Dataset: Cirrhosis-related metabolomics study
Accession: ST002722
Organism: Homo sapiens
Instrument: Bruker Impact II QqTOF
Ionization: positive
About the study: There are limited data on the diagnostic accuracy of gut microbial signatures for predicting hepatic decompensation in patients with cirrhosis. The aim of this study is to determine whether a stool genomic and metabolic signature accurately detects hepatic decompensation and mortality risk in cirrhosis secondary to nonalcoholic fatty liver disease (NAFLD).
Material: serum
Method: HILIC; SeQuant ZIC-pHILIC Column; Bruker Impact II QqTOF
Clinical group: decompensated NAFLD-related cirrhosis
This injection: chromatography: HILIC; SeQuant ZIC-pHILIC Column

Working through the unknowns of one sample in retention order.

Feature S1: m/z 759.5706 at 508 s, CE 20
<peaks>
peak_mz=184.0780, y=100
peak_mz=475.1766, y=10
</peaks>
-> A weak lead: PC 34:2, C42H80NO8P, [M+H]+. What was isolated is the M+1 isotope of that ion.

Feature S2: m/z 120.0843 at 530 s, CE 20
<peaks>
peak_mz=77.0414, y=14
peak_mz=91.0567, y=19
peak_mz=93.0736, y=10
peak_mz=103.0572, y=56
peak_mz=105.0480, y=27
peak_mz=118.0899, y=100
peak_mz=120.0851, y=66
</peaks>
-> Best ion formula, uncertain: C5H14NS+. Another ion of the same compound would help confirm this.

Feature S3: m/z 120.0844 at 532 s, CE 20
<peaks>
peak_mz=77.0415, y=16, id=C3H9S+ (loss of C2H5N)
peak_mz=91.0573, y=19, id=C4H11S+ (loss of CH3N)
peak_mz=93.0729, y=13
peak_mz=95.0525, y=10
peak_mz=103.0574, y=85, id=C5H11S+ (loss of NH3)
peak_mz=104.0608, y=6
peak_mz=105.0480, y=21
peak_mz=118.0687, y=4
peak_mz=118.0905, y=25
peak_mz=120.0845, y=100, id=C5H14NS+ precursor
</peaks>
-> Best ion formula, uncertain: C5H14NS+. Another ion of the same compound would help confirm this.

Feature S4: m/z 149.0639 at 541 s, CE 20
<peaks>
peak_mz=79.0569, y=58
peak_mz=103.0576, y=100, id=C5H11S+ (loss of CH2O2)
peak_mz=104.0609, y=16
peak_mz=107.0525, y=38, id=C4H11OS+ (loss of C2H2O)
</peaks>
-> Best ion formula, uncertain: C6H13O2S+. Another ion of the same compound would help confirm this.

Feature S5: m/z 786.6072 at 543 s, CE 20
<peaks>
peak_mz=184.0775, y=100, id=C12H10NO+
peak_mz=783.5789, y=9
peak_mz=784.5927, y=57
peak_mz=786.6089, y=95, id=C44H85NO8P+ precursor
</peaks>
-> Best ion formula, uncertain: C44H85NO8P+. A better scan would help confirm this.

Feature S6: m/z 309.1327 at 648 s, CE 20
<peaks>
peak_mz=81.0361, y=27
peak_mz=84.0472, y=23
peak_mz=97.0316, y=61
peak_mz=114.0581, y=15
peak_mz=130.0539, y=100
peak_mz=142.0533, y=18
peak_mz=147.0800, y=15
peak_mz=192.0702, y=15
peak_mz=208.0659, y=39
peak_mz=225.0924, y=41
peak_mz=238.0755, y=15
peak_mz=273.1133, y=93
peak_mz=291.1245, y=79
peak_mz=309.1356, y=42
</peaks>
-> Best ion formula, uncertain: C11H21N2O8+. A better scan would help confirm this.

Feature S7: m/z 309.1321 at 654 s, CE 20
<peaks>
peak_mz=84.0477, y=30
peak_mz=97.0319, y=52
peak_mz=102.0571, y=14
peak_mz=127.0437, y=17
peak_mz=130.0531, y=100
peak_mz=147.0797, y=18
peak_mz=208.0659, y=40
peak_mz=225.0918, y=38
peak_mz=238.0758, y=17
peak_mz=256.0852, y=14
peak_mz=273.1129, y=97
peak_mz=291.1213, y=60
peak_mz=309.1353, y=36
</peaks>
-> Likely formula C11H20N2O8 ([M+H]+, ion C11H21N2O8+).

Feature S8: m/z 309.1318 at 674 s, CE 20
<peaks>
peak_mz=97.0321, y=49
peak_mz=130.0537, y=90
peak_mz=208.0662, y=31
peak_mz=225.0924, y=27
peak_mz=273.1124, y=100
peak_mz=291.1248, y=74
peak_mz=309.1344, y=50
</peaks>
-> Best ion formula, uncertain: C11H21N2O8+. A better scan would help confirm this.

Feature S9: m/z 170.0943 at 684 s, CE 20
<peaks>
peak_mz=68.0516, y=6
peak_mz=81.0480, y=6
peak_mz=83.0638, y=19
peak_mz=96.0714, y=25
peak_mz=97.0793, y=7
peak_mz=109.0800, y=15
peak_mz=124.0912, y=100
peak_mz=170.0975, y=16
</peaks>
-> Ion formula C7H12N3O2+; adduct and structure open. A better scan would help confirm this.

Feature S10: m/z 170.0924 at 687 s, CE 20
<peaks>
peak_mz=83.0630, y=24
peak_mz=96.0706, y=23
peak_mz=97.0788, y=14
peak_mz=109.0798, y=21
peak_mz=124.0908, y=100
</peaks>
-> Best ion formula, uncertain: C7H12N3O2+. A better scan would help confirm this.

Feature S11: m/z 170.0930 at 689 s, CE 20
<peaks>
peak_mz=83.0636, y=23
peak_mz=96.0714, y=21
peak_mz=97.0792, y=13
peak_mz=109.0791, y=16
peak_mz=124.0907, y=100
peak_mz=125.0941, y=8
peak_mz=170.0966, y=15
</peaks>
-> Best ion formula, uncertain: C7H12N3O2+. A better scan would help confirm this.

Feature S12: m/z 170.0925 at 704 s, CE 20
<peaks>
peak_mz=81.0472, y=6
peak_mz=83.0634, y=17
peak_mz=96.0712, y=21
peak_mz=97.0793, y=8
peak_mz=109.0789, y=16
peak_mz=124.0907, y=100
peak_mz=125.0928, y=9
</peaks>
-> Best ion formula, uncertain: C7H12N3O2+. A better scan would help confirm this.

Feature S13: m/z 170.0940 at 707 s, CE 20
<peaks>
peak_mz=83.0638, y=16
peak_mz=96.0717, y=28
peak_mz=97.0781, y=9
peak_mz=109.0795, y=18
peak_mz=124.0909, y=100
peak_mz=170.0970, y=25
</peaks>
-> Ion formula C7H12N3O2+; adduct and structure open. A better scan would help confirm this.

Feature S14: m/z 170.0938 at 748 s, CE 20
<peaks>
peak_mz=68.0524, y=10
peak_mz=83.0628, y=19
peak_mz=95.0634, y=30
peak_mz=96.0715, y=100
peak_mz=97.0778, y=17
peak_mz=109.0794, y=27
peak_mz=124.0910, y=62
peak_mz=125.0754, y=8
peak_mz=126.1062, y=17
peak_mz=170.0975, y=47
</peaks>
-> Ion formula C7H12N3O2+; adduct and structure open. A better scan would help confirm this. Much of the strong signal is not assigned to this ion.

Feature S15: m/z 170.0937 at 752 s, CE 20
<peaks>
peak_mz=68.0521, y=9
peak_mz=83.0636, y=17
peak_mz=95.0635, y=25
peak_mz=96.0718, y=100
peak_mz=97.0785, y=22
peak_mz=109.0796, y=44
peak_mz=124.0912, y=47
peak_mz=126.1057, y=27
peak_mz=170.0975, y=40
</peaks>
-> Best ion formula, uncertain: C7H12N3O2+. A better scan would help confirm this. Much of the strong signal is not assigned to this ion.
